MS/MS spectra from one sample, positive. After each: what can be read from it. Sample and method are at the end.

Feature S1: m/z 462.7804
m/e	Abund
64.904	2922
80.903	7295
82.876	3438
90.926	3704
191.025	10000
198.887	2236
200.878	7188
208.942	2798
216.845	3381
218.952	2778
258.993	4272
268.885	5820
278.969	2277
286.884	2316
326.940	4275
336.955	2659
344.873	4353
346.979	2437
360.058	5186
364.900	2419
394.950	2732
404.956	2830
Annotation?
Reads as inorganic or metal-containing ion. RT 7.0 min.

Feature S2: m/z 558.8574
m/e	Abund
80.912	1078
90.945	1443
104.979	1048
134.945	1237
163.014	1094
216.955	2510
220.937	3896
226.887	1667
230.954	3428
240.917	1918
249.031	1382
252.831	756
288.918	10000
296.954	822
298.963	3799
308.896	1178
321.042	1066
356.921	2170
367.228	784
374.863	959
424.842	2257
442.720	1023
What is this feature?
Reads as inorganic or metal-containing ion. RT 7.0 min.

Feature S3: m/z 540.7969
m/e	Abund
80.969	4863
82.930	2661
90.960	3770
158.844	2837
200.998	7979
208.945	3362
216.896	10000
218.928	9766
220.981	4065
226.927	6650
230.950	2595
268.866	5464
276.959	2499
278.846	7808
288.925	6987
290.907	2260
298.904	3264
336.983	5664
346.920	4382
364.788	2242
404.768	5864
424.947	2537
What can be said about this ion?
Reads as inorganic or metal-containing ion. RT 7.0 min.

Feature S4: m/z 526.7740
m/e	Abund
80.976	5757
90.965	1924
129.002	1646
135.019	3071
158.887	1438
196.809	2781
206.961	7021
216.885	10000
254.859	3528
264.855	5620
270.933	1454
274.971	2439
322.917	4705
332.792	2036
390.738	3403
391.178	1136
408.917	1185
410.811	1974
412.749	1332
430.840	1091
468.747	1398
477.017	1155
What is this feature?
Reads as inorganic or metal-containing ion. RT 7.0 min.

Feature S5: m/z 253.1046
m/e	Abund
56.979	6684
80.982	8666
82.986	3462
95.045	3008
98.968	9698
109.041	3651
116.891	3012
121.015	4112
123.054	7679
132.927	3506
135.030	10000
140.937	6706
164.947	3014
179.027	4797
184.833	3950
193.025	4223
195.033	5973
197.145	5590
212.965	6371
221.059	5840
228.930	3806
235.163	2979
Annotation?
[M+H]+ of C9H12N6O3; best candidate, uncertain: Amdoxovir, Nc1nc(N)c2ncn(C3COC(CO)O3)c2n1. RT 7.0 min.

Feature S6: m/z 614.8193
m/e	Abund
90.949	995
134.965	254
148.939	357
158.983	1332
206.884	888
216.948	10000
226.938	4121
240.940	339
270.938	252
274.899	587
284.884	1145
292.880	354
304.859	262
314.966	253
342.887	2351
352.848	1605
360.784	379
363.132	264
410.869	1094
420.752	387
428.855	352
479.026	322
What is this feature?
Reads as inorganic or metal-containing ion. RT 7.0 min.

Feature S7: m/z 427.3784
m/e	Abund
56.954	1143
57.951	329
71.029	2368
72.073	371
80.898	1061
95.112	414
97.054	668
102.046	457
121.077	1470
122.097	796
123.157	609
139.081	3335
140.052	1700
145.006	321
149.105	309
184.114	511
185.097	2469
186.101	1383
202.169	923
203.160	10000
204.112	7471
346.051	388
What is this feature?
The ion is C26H51O4+. A better scan would help confirm this. Some main peaks are unassigned, so the spectrum may be mixed. RT 7.0 min.

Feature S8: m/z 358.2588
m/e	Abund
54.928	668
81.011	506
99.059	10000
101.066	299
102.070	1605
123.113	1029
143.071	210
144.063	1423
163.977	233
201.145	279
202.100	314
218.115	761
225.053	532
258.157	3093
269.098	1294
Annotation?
Best ion formula, uncertain: C19H36NO5+. A better scan would help confirm this. Some main peaks are unassigned, so the spectrum may be mixed. RT 7.0 min.

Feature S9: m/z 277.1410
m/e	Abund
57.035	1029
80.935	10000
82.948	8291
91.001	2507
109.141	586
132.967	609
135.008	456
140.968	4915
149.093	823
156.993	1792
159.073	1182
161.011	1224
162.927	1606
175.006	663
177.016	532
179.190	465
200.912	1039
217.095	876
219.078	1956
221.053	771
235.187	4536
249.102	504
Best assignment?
Best ion formula, uncertain: C14H22NaO4+. Another ion of the same compound would help confirm this. Some main peaks are unassigned, so the spectrum may be mixed. RT 7.0 min.

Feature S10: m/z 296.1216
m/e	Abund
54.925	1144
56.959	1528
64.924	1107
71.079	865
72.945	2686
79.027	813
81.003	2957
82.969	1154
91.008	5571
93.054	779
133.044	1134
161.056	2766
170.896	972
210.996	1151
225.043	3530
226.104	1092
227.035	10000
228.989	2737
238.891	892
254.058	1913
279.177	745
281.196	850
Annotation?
Best ion formula, uncertain: C17H18N3S+. A better scan would help confirm this. Some main peaks are unassigned, so the spectrum may be mixed. RT 7.0 min.

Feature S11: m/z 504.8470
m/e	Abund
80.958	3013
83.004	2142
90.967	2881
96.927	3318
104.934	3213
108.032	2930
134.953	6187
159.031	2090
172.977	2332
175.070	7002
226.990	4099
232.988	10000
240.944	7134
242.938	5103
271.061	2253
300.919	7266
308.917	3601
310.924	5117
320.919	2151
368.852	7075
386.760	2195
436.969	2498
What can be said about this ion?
Reads as inorganic or metal-containing ion. RT 7.0 min.

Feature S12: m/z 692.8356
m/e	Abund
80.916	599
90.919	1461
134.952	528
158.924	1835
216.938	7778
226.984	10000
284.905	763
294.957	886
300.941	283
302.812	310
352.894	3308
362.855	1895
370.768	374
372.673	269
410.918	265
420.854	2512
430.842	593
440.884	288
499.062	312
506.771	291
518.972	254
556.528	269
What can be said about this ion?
Reads as inorganic or metal-containing ion. RT 7.0 min.

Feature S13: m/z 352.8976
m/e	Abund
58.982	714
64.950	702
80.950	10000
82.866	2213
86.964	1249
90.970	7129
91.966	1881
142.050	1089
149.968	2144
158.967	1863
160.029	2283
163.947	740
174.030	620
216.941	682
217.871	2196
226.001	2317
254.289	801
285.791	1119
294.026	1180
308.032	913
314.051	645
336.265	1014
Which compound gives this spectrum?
Reads as inorganic or metal-containing ion. A better scan would help confirm this. RT 7.0 min.

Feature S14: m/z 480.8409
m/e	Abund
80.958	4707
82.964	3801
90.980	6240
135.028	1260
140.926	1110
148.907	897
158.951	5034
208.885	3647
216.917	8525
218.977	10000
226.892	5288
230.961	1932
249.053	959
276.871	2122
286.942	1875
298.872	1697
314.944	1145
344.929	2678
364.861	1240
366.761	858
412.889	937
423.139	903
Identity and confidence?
Reads as inorganic or metal-containing ion. RT 7.0 min.

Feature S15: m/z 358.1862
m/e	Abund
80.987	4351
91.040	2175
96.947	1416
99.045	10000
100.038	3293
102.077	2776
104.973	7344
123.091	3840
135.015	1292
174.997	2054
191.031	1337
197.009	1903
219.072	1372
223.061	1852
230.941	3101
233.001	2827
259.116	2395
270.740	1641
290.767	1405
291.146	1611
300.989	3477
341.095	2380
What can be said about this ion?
The ion is C17H28NO7+. A better scan would help confirm this. Some main peaks are unassigned, so the spectrum may be mixed. RT 7.0 min.

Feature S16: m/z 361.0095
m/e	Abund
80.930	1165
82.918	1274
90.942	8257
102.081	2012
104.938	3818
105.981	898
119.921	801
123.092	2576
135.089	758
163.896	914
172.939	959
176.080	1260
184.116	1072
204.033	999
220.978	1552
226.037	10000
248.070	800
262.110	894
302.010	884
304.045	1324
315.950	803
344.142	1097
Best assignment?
Reads as inorganic or metal-containing ion. A better scan would help confirm this. RT 7.0 min.

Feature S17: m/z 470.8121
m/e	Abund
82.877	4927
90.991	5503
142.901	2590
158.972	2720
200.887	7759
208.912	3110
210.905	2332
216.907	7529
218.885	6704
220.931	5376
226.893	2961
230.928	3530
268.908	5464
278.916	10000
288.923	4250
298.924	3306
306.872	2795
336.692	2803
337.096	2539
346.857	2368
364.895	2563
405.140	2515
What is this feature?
Reads as inorganic or metal-containing ion. RT 7.0 min.

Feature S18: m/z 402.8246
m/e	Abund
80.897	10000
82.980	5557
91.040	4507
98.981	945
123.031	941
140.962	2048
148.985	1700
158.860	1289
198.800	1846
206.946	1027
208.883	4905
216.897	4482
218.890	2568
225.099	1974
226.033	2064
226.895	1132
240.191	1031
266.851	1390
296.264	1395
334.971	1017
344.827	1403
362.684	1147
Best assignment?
Reads as inorganic or metal-containing ion. A better scan would help confirm this. RT 7.0 min.

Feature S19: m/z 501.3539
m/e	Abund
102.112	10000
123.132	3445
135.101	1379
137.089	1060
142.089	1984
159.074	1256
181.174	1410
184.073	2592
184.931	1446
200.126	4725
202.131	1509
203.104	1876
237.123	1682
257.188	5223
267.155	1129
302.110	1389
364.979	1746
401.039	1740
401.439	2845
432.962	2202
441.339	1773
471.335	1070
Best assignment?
Unassigned. RT 7.0 min.

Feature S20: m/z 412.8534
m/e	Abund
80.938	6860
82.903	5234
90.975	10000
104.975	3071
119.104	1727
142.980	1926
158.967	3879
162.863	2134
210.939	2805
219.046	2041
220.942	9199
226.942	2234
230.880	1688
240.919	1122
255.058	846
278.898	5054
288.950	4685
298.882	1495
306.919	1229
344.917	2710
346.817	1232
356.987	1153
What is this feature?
Reads as inorganic or metal-containing ion. RT 7.0 min.

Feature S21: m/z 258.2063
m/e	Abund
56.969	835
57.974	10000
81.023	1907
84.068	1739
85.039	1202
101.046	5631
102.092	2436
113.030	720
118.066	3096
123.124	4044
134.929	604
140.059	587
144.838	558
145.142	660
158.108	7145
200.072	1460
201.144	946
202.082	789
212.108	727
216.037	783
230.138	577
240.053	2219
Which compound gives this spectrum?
Best ion formula, uncertain: C14H28NO3+. RT 7.0 min.

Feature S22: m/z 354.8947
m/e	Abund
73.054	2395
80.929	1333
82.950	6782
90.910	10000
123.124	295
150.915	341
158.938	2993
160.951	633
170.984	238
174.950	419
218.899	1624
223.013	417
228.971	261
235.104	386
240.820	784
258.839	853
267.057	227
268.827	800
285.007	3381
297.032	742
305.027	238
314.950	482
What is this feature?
Reads as inorganic or metal-containing ion. RT 7.0 min.

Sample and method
Organism or sample type: Homo sapiens
MS platform: Orbitrap Eclipse
Run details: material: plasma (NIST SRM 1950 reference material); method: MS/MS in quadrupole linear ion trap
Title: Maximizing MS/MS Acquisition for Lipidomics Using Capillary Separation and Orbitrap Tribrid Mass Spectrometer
